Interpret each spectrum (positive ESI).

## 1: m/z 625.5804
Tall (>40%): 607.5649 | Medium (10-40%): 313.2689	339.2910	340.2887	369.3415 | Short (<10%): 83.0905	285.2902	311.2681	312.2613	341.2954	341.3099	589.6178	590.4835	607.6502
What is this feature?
Tentative composition C39H77O5+. Another ion of the same compound would help confirm this. RT 532 s.
Fragment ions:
  607.5649 = C39H75O4+ (H2O lost)
  339.2910 = C21H39O3+

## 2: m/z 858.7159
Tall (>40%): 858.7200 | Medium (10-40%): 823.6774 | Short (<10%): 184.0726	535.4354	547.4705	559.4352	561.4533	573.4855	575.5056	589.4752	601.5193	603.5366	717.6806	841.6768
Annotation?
Tentative composition C53H96NO7+. RT 533 s.
Fragment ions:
  858.7200 = precursor
  823.6774 = C53H91O6+ (H2O + NH3 lost)
  717.6806 = C50H87NO+•
  603.5366 = C39H71O4+
  601.5193 = C39H69O4+
  575.5056 = C37H67O4+
  573.4855 = C37H65O4+
  561.4533 = C35H61O5+
  559.4352 = C35H59O5+
  547.4705 = C35H63O4+
  535.4354 = C33H59O5+
  184.0726 = C9H12O4+•

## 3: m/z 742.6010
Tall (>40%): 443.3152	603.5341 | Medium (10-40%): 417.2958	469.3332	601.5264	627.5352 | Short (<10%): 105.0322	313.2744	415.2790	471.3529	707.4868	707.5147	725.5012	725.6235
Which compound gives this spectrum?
Tentative composition C46H80NO6+. RT 540 s.
Fragment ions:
  627.5352 = C41H71O4+ (C5H9NO2 lost)
  603.5341 = C39H71O4+ (C7H9NO2 lost)
  469.3332 = C30H45O4+
  443.3152 = C28H43O4+

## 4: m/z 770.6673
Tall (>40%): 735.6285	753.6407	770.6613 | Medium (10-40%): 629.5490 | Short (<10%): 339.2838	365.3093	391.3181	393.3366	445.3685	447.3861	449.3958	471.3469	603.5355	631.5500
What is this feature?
Ion C49H88NO5+, likely [M+NH4]+ of C49H84O5; structure open. RT 540 s.
Fragment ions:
  770.6613 = precursor
  753.6407 = C49H85O5+ (NH3 lost)
  735.6285 = C49H83O4+ (H2O + NH3 lost)
  629.5490 = C41H73O4+ (C8H15NO lost)
  603.5355 = C39H71O4+ (C10H17NO lost)
  471.3469 = C30H47O4+
  449.3958 = C29H53O3+
  447.3861 = C29H51O3+
  445.3685 = C29H49O3+
  393.3366 = C25H45O3+
  391.3181 = C25H43O3+

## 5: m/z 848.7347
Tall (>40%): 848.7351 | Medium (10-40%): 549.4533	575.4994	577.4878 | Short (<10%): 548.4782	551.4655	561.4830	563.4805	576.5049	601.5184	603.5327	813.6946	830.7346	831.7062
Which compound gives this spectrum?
Tentative composition C52H98NO7+. RT 550 s.
Fragment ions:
  848.7351 = precursor
  831.7062 = C52H95O7+ (NH3 lost)
  813.6946 = C52H93O6+ (H2O + NH3 lost)
  603.5327 = C39H71O4+
  601.5184 = C39H69O4+
  575.4994 = C37H67O4+
  561.4830 = C36H65O4+
  551.4655 = C34H63O5+
  549.4533 = C34H61O5+

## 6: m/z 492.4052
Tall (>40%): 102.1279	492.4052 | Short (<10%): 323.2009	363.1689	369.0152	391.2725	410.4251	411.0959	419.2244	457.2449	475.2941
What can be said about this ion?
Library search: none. Tentative formulas, best first: C30H54NO4+ 0.29. Low-mass fragments fit 102.1279 C6H16N+. RT 552 s.

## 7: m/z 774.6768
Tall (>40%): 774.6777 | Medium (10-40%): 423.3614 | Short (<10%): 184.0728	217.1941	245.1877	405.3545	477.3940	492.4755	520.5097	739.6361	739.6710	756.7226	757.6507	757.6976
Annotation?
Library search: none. No confident formula. Precursor loses NH3 to 757.6507, H2O + NH3 to 739.6361. RT 553 s.

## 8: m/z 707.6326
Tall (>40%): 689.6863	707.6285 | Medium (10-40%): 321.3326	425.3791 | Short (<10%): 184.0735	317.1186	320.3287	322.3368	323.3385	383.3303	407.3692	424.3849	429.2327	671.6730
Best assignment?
Tentative composition C48H83O3+. A better scan would help confirm this. RT 555 s.

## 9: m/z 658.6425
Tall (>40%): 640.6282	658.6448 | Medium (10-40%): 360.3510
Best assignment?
The ion is C42H85NNaO2+. Another ion of the same compound would help confirm this. RT 557 s.

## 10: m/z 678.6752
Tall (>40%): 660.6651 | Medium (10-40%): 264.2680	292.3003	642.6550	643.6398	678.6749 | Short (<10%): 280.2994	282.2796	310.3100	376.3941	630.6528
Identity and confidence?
A weak lead: Cer 44:1;O2, C44H87NO3, [M+H]+. RT 557 s.
Fragment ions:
  678.6749 = precursor
  660.6651 = C44H86NO2+ (H2O lost)
  643.6398 = C44H83O2+ (H2O + NH3 lost)
  642.6550 = C44H84NO+ (2 H2O lost)
  310.3100 = C20H40NO+
  292.3003 = C20H38N+
  264.2680 = C18H34N+

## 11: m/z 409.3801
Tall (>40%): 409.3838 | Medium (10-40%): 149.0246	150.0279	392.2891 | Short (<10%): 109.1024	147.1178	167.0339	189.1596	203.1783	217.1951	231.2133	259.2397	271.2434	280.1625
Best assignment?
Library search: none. No confident formula. Low-mass fragments fit 147.1178 C11H15+. RT 559 s.

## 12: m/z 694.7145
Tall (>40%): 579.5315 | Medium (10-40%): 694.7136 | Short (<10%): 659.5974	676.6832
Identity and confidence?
Likely inorganic or metal-containing ion. RT 561 s.

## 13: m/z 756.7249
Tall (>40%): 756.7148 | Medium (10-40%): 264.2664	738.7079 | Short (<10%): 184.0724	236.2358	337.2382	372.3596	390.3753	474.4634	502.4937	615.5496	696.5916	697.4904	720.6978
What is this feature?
Tentative composition C50H94NO3+. Another ion of the same compound would help confirm this. RT 562 s.
Fragment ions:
  756.7148 = precursor
  738.7079 = C50H92NO2+ (H2O lost)
  720.6978 = C50H90NO+ (2 H2O lost)
  474.4634 = C32H60NO+
  390.3753 = C26H48NO+
  264.2664 = C18H34N+
  236.2358 = C16H30N+

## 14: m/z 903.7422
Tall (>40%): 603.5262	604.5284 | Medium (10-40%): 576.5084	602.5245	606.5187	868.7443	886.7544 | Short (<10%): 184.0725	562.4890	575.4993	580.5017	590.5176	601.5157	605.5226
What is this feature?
Tentative composition C57H100NaO6+. RT 566 s.

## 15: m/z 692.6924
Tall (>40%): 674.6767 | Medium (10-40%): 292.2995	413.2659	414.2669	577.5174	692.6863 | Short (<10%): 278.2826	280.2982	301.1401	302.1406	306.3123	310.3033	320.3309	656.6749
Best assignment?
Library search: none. Tentative formulas, best first: C45H90NO3+ 0.52. Under C45H90NO3+: main product ions: 674.6767 C45H88NO2+, 656.6749 C45H86NO+, 320.3309 C22H42N+, 292.2995 C20H38N+, 278.2826 C19H36N+. RT 567 s.

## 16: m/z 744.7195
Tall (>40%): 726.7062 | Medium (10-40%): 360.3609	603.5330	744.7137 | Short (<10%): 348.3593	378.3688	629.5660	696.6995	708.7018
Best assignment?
Ion C49H94NO3+, likely [M+H]+ of C49H93NO3; structure open. RT 567 s.
Fragment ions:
  744.7137 = precursor
  726.7062 = C49H92NO2+ (H2O lost)
  708.7018 = C49H90NO+ (2 H2O lost)
  360.3609 = C25H46N+

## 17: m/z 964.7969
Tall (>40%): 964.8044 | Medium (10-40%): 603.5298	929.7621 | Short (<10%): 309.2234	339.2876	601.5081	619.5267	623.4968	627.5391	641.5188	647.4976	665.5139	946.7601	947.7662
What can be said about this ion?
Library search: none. No confident formula. Precursor loses NH3 to 947.7662, H2O + NH3 to 929.7621. RT 568 s.

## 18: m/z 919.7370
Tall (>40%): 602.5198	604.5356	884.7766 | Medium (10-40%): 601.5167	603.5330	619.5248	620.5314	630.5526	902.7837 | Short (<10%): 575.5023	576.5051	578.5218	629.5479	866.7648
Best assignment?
The ion is C57H100NaO7+. Class: Glycerolipids. Another ion of the same compound would help confirm this. RT 571 s.

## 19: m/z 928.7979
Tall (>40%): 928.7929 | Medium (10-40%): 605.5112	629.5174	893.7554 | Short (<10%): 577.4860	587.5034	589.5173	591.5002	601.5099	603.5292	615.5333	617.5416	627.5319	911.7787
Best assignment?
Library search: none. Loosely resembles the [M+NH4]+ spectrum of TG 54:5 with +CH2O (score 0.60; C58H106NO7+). No confident formula. Precursor loses H2O + NH3 to 893.7554. RT 574 s.

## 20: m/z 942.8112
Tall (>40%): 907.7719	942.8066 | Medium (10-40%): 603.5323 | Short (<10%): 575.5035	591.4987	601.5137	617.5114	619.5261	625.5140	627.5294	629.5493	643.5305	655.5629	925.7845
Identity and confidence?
Ion C59H108NO7+, likely [M+NH4]+ of C59H104O7; structure open. RT 574 s.
Fragment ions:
  942.8066 = precursor
  925.7845 = C59H105O7+ (NH3 lost)
  907.7719 = C59H103O6+ (H2O + NH3 lost)
  655.5629 = C43H75O4+
  643.5305 = C41H71O5+
  629.5493 = C41H73O4+
  627.5294 = C41H71O4+
  625.5140 = C41H69O4+
  619.5261 = C39H71O5+
  617.5114 = C39H69O5+
  603.5323 = C39H71O4+
  591.4987 = C37H67O5+
  575.5035 = C37H67O4+

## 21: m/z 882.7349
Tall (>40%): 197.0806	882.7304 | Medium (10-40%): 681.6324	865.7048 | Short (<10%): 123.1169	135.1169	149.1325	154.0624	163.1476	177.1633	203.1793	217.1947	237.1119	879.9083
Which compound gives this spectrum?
Ion C59H96NO4+, likely [M+NH4]+ of C59H92O4; structure open. RT 576 s.
Structure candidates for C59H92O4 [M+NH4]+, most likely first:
  0.45 Ubiquinol, COc1c(O)c(C)c(CC=C(C)CCC=C(C)CCC=C(C)CCC=C(C)CCC=C(C)CCC=C(C)CCC=C(C)CCC=C(C)CCC=C(C)CCC=C(C)C)c(O)c1OC
  0.12 COc1c(O)c(C)c2c(c1OC)OC(C)(CCC=C(C)CCC=C(C)CCC=C(C)CCC=C(C)CCC=C(C)CCC=C(C)CCC=C(C)CCC=C(C)CCC=C(C)C)CC2
  0.43 none of these
Fragment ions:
  882.7304 = precursor
  865.7048 = C59H93O4+ (NH3 lost)
  681.6324 = C50H81+
  237.1119 = C13H17O4+
  217.1947 = C16H25+
  203.1793 = C15H23+
  197.0806 = C10H13O4+
  177.1633 = C13H21+
  163.1476 = C12H19+
  149.1325 = C11H17+
  135.1169 = C10H15+
  123.1169 = C9H15+

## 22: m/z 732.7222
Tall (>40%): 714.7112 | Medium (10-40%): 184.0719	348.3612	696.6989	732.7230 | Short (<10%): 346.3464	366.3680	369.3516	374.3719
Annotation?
A weak lead: Cer 48:2;O2, C48H93NO3, [M+H]+. RT 578 s.
Fragment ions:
  732.7230 = precursor
  714.7112 = C48H92NO2+ (H2O lost)
  696.6989 = C48H90NO+ (2 H2O lost)
  369.3516 = C27H45+
  348.3612 = C24H46N+
  346.3464 = C24H44N+

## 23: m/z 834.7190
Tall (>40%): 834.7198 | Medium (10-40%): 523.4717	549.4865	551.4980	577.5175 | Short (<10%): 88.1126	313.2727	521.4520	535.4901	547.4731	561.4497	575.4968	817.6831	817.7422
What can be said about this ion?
Tentative composition C51H96NO7+. The call may need more than this one scan. RT 578 s.
Fragment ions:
  834.7198 = precursor
  577.5175 = C37H69O4+
  561.4497 = C35H61O5+
  549.4865 = C35H65O4+
  547.4731 = C35H63O4+
  523.4717 = C33H63O4+
  313.2727 = C19H37O3+

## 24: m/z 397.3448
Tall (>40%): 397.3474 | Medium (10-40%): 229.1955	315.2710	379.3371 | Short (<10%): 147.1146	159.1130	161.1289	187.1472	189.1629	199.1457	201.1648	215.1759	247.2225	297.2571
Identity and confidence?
Tentative composition C28H45O+. RT 582 s.

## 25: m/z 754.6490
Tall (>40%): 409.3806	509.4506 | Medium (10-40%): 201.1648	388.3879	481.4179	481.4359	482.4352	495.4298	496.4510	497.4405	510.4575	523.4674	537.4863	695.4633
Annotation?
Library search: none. No confident formula. RT 585 s.

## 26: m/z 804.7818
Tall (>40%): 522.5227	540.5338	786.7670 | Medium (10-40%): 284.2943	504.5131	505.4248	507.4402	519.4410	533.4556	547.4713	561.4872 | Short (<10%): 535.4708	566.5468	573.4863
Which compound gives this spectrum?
Tentative composition C52H102NO4+. RT 585 s.
Structure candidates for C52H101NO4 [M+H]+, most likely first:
  0.14 CCCCCCCCC=CCCCCCCCC(=O)OCC(NC(=O)CCCCCCCCCCCCCCC)C(O)CCCCCCCCCCCCCCC (in silico)
  0.86 none of these
Fragment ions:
  786.7670 = C52H100NO3+ (H2O lost)
  566.5468 = C36H72NO3+
  540.5338 = C34H70NO3+
  535.4708 = C34H63O4+
  522.5227 = C34H68NO2+
  507.4402 = C32H59O4+
  504.5131 = C34H66NO+
  284.2943 = C18H38NO+

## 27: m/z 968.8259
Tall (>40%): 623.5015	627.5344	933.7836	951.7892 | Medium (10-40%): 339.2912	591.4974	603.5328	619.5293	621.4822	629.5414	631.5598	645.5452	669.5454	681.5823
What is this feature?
Tentative composition C61H110NO7+. RT 589 s.
Fragment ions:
  933.7836 = C61H105O6+ (H2O + NH3 lost)
  681.5823 = C45H77O4+
  669.5454 = C43H73O5+
  645.5452 = C41H73O5+
  627.5344 = C41H71O4+
  623.5015 = C41H67O4+
  619.5293 = C39H71O5+
  603.5328 = C39H71O4+
  591.4974 = C37H67O5+

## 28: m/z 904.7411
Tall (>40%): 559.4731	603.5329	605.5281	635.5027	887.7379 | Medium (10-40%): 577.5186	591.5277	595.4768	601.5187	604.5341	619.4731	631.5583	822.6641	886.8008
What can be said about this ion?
Tentative composition C58H98NO6+. Class: Glycerolipids. RT 591 s.
Fragment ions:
  887.7379 = C58H97NO5+•
  822.6641 = C52H88NO6+ (C6H10 lost)
  635.5027 = C42H67O4+
  619.4731 = C41H63O4+
  605.5281 = C42H69O2+
  603.5329 = C39H71O4+
  601.5187 = C39H69O4+
  595.4768 = C35H65NO6+•
  577.5186 = C37H69O4+
  559.4731 = C36H63O4+

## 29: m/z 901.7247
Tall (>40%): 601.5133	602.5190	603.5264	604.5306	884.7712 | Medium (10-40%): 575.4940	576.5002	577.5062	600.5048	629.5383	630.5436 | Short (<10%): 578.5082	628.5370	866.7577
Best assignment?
The ion is C57H98NaO6+. Another ion of the same compound would help confirm this. RT 614 s.

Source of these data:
Source: Homo sapiens
Sample: medium: delipidated serum DMEM; treatment: BSA-oleate; genotype: GCKR knockdown (shRNA); strain: HuH-7_Lok; dose: 200 µM oleate for 24 h; material: HuH-7_Lok liver cell line cells
Project: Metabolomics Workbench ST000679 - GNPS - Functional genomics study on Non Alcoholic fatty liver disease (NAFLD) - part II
